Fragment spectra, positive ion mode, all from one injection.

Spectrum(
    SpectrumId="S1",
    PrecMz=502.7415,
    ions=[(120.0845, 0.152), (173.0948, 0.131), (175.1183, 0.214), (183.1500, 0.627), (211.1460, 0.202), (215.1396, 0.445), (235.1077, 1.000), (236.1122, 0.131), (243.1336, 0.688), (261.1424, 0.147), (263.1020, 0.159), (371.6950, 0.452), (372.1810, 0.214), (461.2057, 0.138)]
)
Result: No confident match or formula. It comes off at 3.2 min.

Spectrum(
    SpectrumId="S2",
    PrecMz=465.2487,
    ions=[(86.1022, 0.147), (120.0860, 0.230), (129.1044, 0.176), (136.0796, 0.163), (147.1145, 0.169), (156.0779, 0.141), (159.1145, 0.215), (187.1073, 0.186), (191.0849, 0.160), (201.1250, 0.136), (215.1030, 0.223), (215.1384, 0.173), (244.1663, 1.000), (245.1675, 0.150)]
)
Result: Unknown. It comes off at 3.3 min.

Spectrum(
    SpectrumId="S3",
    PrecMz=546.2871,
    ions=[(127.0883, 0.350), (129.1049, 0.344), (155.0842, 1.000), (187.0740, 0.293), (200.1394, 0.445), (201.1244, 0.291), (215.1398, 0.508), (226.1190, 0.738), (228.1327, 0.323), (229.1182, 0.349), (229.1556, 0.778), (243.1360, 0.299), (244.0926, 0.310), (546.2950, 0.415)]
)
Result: Tentative composition C25H41N5NaO7+. This ion alone may not settle the call. Confidence 0.66. It comes off at 3.3 min.
Peaks:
- 200.1394: C9H18N3O2+
- 215.1398: C10H19N2O3+
- 226.1190: C10H16N3O3+
- 228.1327: C8H19N3NaO3+
- 229.1182: C10H17N2O4+
- 243.1360: C14H20NaO2+
- 244.0926: C9H14N3O5+
- 546.2950: precursor

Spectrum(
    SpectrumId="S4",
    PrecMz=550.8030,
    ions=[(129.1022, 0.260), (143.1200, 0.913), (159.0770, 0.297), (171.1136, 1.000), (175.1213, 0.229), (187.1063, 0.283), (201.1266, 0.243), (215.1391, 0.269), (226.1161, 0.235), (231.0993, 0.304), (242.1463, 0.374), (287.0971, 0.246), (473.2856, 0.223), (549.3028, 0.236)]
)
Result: Small ions: 159.0770 C6H11N2O3+. It comes off at 3.3 min.

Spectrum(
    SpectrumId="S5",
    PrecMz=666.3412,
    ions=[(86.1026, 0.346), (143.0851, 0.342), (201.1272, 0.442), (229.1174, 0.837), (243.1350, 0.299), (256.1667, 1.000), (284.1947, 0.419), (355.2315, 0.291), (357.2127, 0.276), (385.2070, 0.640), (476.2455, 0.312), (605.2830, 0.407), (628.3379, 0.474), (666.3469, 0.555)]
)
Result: Small ions: 143.0851 C11H11+. It comes off at 3.3 min.

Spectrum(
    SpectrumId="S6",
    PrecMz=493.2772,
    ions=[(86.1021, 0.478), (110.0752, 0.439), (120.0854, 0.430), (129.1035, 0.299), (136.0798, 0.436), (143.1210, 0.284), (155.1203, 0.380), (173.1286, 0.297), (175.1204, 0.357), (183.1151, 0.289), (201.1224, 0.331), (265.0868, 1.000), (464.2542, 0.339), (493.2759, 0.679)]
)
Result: Unknown. It comes off at 3.3 min.

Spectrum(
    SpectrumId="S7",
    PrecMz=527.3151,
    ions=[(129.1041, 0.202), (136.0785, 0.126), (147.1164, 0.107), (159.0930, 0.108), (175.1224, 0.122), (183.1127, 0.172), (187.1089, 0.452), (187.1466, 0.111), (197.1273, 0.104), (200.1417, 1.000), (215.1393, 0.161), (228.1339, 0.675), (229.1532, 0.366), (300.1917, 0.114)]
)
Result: Tentative composition C24H43N6O7+. Confidence 0.69. It comes off at 3.3 min.
Peaks:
- 147.1164: C11H15+
- 175.1224: C11H15N2+
- 183.1127: C9H15N2O2+
- 187.1089: C8H15N2O3+
- 197.1273: C8H15N5O+•
- 215.1393: C10H19N2O3+
- 228.1339: C10H18N3O3+
- 300.1917: C14H26N3O4+

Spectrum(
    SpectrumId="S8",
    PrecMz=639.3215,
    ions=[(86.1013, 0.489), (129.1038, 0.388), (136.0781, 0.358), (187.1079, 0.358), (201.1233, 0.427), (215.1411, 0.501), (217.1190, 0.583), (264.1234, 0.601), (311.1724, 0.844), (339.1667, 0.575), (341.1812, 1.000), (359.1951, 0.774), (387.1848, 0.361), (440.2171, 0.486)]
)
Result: C30H47N4O11+; most likely C30H46N4O11 as [M+H]+. No structure assigned. This scan alone may not settle the call. Confidence 0.85. It comes off at 3.3 min.
Peaks:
- 187.1079: C8H15N2O3+
- 201.1233: C9H17N2O3+
- 215.1411: C13H17N3+•
- 217.1190: C9H17N2O4+
- 264.1234: C14H18NO4+
- 311.1724: C14H23N4O4+
- 359.1951: C17H29NO7+•
- 440.2171: C21H32N2O8+•
Structure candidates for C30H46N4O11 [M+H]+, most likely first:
- CC(C)CC(NC(=O)C(Cc1ccccc1)NCC(=O)C(O)C(O)C(O)CO)C(=O)NC(C(=O)N1CCCC1C(=O)O)C(C)O (in silico), p=0.10
- other, p=0.90

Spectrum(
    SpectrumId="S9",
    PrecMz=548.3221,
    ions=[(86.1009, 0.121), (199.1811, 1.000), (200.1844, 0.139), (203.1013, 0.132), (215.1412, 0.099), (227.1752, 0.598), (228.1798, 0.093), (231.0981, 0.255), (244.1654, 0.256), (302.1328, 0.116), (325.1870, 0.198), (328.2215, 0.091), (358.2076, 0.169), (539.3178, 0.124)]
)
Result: Tentative composition C27H50NO8S+. The call may need more than this one scan. Much of the strong signal is not assigned to this ion. It comes off at 3.3 min.

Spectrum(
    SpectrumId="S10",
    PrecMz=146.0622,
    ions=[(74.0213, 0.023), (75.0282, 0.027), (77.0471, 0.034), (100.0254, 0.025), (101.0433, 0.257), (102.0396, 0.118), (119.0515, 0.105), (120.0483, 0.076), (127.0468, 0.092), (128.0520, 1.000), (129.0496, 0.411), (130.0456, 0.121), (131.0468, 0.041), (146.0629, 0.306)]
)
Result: Tentative composition C6H12NOS+. The call may need more than this one scan. It comes off at 3.4 min.

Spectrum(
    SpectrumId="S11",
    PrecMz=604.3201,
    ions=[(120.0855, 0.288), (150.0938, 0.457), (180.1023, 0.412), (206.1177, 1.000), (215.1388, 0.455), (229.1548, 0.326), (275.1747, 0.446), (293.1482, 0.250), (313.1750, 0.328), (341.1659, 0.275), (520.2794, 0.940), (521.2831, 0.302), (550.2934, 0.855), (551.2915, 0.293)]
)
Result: Neutral losses: 3 H2O to 550.2934. Formula candidates: C32H50N3O4S2+ 0.09. It comes off at 3.4 min.

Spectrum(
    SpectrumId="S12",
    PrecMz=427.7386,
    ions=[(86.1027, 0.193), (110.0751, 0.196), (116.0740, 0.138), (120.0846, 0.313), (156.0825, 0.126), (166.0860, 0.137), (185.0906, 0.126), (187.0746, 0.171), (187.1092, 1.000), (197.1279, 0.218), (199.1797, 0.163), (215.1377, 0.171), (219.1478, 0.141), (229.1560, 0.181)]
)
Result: Not annotated. It comes off at 3.4 min.

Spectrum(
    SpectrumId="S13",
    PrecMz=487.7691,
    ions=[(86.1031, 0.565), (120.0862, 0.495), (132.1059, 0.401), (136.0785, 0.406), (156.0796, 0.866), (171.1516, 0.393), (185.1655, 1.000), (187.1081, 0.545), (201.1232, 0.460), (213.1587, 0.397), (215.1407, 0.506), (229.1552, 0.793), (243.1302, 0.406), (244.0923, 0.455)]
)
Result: No confident match or formula. It comes off at 3.4 min.

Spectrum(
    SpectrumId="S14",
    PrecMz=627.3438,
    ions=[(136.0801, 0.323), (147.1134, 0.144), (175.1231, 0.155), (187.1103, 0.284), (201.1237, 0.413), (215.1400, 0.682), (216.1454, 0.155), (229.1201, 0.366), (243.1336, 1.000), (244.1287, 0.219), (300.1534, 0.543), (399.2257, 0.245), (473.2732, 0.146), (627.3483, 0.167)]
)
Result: Small ions: 147.1134 C6H15N2O2+. It comes off at 3.4 min.

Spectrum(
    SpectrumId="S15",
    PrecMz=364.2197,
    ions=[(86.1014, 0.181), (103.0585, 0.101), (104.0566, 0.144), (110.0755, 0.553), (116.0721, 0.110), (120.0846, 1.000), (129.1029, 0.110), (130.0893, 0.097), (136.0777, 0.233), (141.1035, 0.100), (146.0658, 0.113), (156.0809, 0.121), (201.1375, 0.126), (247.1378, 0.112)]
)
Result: Tentative composition C17H31N3NaO4+. This ion alone may not settle the call. Much of the strong signal is not assigned to this ion. It comes off at 3.4 min.

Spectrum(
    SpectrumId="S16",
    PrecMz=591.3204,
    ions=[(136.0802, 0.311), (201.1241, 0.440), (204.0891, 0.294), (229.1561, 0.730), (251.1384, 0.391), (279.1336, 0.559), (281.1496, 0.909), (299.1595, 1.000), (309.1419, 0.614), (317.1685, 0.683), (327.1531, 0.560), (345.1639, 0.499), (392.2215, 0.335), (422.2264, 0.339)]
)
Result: C26H47N4O11+; most likely C26H46N4O11 as [M+H]+. No structure assigned. Confidence 0.71. It comes off at 3.5 min.
Peaks:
- 201.1241: C9H17N2O3+
- 204.0891: C11H12N2O2+•
- 229.1561: C11H21N2O3+
- 251.1384: C13H19N2O3+
- 279.1336: C14H19N2O4+
- 281.1496: C14H21N2O4+
- 299.1595: C14H23N2O5+
- 309.1419: C10H21N4O7+
- 317.1685: C9H25N4O8+
- 392.2215: C22H32O6+•

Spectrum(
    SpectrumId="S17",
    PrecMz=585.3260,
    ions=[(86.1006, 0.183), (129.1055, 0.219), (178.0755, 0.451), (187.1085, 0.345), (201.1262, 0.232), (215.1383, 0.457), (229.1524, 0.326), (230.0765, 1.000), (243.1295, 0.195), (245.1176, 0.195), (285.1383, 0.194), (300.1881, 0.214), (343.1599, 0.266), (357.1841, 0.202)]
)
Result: Unknown. It comes off at 3.5 min.

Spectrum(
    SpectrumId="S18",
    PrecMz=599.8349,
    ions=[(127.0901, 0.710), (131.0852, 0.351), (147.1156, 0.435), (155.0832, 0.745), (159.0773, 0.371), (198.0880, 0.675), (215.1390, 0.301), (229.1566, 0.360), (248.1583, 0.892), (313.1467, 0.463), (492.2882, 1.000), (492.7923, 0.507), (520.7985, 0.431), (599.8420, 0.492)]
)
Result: Small ions: 131.0852 C10H11+. It comes off at 3.5 min.

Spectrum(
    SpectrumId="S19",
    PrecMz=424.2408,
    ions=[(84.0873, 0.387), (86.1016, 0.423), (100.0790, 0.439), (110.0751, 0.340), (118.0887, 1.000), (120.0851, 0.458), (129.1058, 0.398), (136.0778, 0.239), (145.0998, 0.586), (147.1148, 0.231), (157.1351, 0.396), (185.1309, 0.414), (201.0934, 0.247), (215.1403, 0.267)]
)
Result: Unassigned. It comes off at 3.5 min.

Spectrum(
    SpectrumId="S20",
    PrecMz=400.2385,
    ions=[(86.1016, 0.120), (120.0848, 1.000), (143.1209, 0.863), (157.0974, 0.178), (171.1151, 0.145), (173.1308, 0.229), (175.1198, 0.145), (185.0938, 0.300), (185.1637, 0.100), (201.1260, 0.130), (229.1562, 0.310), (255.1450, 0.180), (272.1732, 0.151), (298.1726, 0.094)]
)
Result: Small ions: 157.0974 C7H13N2O2+. It comes off at 3.5 min.

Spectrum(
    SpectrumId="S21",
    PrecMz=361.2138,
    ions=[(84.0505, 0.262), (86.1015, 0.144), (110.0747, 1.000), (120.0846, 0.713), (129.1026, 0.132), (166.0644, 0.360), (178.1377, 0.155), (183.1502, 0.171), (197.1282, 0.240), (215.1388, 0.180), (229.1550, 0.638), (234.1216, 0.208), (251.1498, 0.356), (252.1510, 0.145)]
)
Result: Small ions: 129.1026 C6H13N2O+. It comes off at 3.5 min.

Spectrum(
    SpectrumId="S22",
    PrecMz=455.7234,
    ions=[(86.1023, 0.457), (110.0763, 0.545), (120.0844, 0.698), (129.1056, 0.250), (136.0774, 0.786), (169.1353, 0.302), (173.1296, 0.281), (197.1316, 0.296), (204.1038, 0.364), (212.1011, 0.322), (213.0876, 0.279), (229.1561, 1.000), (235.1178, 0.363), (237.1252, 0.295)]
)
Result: Not annotated. It comes off at 3.5 min.

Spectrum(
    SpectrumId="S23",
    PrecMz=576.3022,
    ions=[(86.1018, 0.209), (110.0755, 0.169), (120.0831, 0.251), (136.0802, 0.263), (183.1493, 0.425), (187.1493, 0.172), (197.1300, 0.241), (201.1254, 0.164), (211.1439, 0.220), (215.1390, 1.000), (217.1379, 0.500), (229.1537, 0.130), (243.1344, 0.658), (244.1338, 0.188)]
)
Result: C25H46N5O8S+; most likely C25H45N5O8S as [M+H]+. No structure assigned. This scan alone may not settle the call. Confidence 0.90. It comes off at 3.5 min.
Peaks:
- 136.0802: C5H14NOS+
- 183.1493: C10H19N2O+
- 187.1493: C14H19+
- 201.1254: C12H15N3+•
- 211.1439: C11H19N2O2+
- 215.1390: C10H19N2O3+
- 217.1379: C10H21N2OS+
- 243.1344: C11H19N2O4+
- 244.1338: C15H18NO2+

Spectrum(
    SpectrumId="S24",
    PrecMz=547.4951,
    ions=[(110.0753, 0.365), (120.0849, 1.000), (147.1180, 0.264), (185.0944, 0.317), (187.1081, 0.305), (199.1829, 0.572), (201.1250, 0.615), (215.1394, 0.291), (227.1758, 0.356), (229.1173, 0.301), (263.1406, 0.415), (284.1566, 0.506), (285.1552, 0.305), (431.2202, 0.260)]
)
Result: Unknown. It comes off at 3.5 min.

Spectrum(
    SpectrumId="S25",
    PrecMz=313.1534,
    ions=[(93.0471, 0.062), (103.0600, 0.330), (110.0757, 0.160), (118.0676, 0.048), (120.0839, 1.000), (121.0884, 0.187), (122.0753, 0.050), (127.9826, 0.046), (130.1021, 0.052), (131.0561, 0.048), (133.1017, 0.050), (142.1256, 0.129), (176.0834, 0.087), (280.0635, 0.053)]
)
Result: C18H21N2O3+; most likely C18H20N2O3 as [M+H]+. No structure assigned. Much of the strong signal is not assigned to this ion. It comes off at 3.6 min.

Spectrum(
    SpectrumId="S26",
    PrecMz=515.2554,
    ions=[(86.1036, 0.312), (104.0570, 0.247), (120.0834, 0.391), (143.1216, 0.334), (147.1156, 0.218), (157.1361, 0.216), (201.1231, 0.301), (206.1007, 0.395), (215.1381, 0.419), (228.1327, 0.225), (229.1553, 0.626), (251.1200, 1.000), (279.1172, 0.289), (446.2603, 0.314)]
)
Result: Unassigned. It comes off at 3.6 min.

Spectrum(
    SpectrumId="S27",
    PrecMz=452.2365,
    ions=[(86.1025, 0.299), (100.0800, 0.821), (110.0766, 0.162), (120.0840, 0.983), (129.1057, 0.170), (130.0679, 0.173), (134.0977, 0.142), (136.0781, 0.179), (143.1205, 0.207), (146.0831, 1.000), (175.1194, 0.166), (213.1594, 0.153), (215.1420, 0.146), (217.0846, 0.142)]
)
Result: Tentative composition C22H34N3O7+. This scan alone may not settle the call. Much of the strong signal is not assigned to this ion. It comes off at 3.6 min.

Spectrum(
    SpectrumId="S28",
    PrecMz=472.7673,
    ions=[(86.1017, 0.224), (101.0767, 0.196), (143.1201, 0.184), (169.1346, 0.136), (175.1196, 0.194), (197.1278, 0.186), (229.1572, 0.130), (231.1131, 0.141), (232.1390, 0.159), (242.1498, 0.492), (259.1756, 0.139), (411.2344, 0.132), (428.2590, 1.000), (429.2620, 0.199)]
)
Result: Small ions: 169.1346 C9H17N2O+. It comes off at 3.6 min.

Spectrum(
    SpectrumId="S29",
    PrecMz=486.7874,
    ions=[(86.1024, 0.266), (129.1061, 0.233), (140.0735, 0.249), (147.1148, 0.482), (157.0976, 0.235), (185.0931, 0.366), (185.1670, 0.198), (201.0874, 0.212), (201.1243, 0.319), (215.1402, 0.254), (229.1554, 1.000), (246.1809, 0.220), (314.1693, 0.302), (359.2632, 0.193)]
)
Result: Small ions: 157.0976 C7H13N2O2+. It comes off at 3.6 min.

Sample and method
Species: Mus musculus
Acquired on: maXis 4G
Treatment: glycocholic acid gavage
Extract: methanol-water (7:3)
Material: caecum
Project: Bile acids gavage experiment
